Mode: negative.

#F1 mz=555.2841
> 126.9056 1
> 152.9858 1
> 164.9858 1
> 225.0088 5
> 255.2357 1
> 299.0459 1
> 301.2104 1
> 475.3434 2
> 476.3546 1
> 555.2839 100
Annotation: Composition C25H47O11S-; not identified further. This scan alone may not settle the call. Eluted at 7.1 min.

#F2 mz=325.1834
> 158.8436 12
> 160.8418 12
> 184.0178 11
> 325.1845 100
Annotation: Composition C18H29O3S-; not identified further. This scan alone may not settle the call. Eluted at 7.1 min.

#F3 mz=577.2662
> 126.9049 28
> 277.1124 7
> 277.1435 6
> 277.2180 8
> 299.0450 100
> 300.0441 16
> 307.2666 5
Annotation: A weak lead: SQMG 16:0, C25H48O11S, [M+Na-2H]-. Another ion of the same compound would help confirm this. Confidence 0.54. Eluted at 7.1 min.
Fragment ions: 299.0450 C9H15O9S-; 277.2180 C18H29O2-; 277.1435 C16H21O4-; 277.1124 C12H21O5S-

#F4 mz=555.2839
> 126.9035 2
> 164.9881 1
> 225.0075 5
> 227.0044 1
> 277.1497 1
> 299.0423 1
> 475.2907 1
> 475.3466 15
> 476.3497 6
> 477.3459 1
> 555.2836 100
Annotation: C25H47O11S-; most likely C25H48O11S as [M-H]-. No structure assigned. Eluted at 7.1 min.

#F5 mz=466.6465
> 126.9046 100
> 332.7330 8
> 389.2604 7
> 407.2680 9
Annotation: Reads as inorganic or metal-containing ion. Confidence 0.80. Eluted at 7.1 min.

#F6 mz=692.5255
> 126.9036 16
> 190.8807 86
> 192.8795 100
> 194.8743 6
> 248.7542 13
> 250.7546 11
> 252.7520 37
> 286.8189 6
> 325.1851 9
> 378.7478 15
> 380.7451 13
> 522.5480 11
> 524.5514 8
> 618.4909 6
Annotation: Reads as inorganic or metal-containing ion. Confidence 0.80. Eluted at 7.2 min.

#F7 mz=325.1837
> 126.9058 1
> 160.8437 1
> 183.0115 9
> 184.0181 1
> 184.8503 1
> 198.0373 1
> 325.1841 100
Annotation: C18H29O3S-; most likely C18H30O3S as [M-H]-. No structure assigned. Likely class: Benzene and substituted derivatives. This scan alone may not settle the call. Confidence 0.93. Eluted at 7.2 min.
Structure candidates for C18H30O3S [M-H]-, most likely first: 0.17 4-dodecan-3-ylbenzenesulfonic acid, CCCCCCCCCC(CC)c1ccc(S(=O)(=O)O)cc1; 0.07 4-dodecan-2-ylbenzenesulfonic acid, CCCCCCCCCCC(C)c1ccc(S(=O)(=O)O)cc1; 0.05 Dodecylbenzenesulfonic acid, CCCCCCCCCCCCc1ccc(S(=O)(=O)O)cc1; 0.71 other
Fragment ions: 325.1841 precursor; 183.0115 C8H7O3S-

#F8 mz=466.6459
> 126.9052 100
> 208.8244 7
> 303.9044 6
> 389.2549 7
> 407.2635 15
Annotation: Reads as inorganic or metal-containing ion. Confidence 0.80. Eluted at 7.2 min.

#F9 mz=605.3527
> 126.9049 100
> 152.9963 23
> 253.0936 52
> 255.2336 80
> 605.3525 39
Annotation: Ion formula probably C30H53O12-. This scan alone may not settle the call. Confidence 0.85. Eluted at 7.2 min.
Fragment ions: 605.3525 precursor; 255.2336 C16H31O2-; 253.0936 C9H17O8-

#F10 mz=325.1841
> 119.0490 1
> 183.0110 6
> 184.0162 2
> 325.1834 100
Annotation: Composition C18H29O3S-; not identified further. This scan alone may not settle the call. Eluted at 7.3 min.

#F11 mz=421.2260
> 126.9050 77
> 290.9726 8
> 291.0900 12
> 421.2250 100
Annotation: Ion formula probably C20H37O7S-. This scan alone may not settle the call. Eluted at 7.3 min.

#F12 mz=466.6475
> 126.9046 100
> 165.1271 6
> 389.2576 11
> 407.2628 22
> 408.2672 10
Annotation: Reads as inorganic or metal-containing ion. Confidence 0.80. Eluted at 7.3 min.

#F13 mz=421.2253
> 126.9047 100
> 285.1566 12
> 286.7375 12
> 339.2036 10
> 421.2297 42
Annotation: Ion formula probably C20H37O7S-. This scan alone may not settle the call. Some main peaks are unassigned, so the spectrum may be mixed. Eluted at 7.3 min.

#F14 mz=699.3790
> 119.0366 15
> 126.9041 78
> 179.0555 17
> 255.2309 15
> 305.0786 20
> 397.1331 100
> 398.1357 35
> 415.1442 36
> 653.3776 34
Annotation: Ion formula probably C32H59O16-. Another ion of the same compound would help confirm this. Eluted at 7.4 min.

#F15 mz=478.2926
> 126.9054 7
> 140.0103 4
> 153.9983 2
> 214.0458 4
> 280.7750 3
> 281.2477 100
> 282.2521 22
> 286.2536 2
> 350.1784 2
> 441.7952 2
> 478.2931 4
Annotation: Ion formula probably C23H45NO7P-. This spectrum alone may not be enough to confirm it. Confidence 0.57. Eluted at 7.6 min.
Fragment ions: 478.2931 precursor; 281.2477 C18H33O2-

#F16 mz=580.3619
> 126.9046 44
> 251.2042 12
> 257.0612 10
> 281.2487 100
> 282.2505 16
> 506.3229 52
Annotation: A weak lead: LPC 18:1, C26H52NO7P, [M+CH3COO]-. Eluted at 7.7 min.

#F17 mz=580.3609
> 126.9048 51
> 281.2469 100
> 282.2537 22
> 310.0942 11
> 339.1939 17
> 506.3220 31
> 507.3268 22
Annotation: Composition C28H55NO9P-; not identified further. This scan alone may not settle the call. Eluted at 7.8 min.

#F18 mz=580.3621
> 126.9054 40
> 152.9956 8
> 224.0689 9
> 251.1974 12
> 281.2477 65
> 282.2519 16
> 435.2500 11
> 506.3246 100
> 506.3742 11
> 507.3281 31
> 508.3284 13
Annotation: A weak lead: LPC 18:1, C26H52NO7P, [M+CH3COO]-. Confidence 0.63. Eluted at 7.8 min.
Fragment ions: 506.3246 C25H49NO7P- (loss of C3H6O2); 281.2477 C18H33O2-; 224.0689 C7H15NO5P-; 152.9956 C3H6O5P-

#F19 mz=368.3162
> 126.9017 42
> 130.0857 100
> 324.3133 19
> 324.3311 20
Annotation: Composition C22H42NO3-; not identified further. This scan alone may not settle the call. Some main peaks are unassigned, so the spectrum may be mixed. Eluted at 7.8 min.

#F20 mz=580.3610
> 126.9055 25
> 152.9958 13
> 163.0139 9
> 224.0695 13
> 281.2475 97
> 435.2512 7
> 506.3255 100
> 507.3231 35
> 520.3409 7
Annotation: A weak lead: LPC 18:1, C26H52NO7P, [M+CH3COO]-. Eluted at 7.8 min.

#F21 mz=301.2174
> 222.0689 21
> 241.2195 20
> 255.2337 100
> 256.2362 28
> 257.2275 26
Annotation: Composition C20H29O2-; not identified further. Some main peaks are unassigned, so the spectrum may be mixed. Eluted at 7.9 min.

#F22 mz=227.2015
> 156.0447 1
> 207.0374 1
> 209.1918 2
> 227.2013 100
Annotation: C14H27O2-; most likely C14H28O2 as [M-H]-. No structure assigned. Likely class: Fatty Acyls. Confidence 0.80. Eluted at 8.0 min.
Fragment ions: 227.2013 precursor; 209.1918 C14H25O- (loss of H2O)

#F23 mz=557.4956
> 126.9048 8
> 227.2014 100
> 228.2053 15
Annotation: Tentative formulas, best first: C37H65O3-, score 0.62. Top candidate: [M-H]- of C37H66O3. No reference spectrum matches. Eluted at 8.0 min.

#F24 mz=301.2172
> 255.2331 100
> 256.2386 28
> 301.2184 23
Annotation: Ion formula probably C20H29O2-. Some main peaks are unassigned, so the spectrum may be mixed. Eluted at 8.0 min.

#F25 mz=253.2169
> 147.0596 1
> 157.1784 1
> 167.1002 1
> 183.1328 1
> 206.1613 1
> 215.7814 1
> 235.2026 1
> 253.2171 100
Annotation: Ion formula probably C16H29O2-. This scan alone may not settle the call. Eluted at 8.2 min.

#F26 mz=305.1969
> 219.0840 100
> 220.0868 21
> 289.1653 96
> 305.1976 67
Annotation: Ion formula probably C15H29O6-. This scan alone may not settle the call. Eluted at 8.3 min.

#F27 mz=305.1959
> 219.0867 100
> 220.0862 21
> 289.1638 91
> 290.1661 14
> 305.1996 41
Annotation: Ion formula probably C15H29O6-. This scan alone may not settle the call. Eluted at 8.3 min.

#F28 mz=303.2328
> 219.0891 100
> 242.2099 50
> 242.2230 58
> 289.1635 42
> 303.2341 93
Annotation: Ion formula probably C20H31O2-. Some main peaks are unassigned, so the spectrum may be mixed. Eluted at 8.4 min.

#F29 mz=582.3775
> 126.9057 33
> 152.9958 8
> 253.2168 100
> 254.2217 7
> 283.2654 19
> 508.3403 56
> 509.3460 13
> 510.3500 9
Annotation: A weak lead: LPC 18:0, C26H54NO7P, [M+CH3COO]-. Confidence 0.63. Eluted at 8.4 min.
Fragment ions: 508.3403 C25H51NO7P- (loss of C3H6O2); 283.2654 C18H35O2-; 253.2168 C16H29O2-; 152.9958 C3H6O5P-

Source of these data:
Sample origin: Asparagopsis taxiformis
Mass spectrometer: Bruker timsTOF
Preparation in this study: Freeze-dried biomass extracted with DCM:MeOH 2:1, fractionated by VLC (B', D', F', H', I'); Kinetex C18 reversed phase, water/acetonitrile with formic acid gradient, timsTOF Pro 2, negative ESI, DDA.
Extract: crude extract
Sampling year: 2021
Material: gametophyte thalli
Time: Summer
Project: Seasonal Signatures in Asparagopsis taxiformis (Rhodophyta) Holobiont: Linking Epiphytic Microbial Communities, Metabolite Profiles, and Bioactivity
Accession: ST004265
